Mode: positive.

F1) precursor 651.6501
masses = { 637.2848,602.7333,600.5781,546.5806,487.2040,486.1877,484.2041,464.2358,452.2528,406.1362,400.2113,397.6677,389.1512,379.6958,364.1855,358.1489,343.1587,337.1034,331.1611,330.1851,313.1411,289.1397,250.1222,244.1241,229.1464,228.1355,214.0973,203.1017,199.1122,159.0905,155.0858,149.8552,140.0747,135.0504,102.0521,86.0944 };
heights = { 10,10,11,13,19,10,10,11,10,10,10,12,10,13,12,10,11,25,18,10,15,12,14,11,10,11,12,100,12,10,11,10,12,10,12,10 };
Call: Low-mass fragments fit 155.0858 C12H11+. Eluted at 201 s.

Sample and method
Organism: Homo sapiens
MS platform: maXis
Method: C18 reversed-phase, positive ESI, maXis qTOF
Material: sputum
Project: Cross Sectional CF Sputum Samples
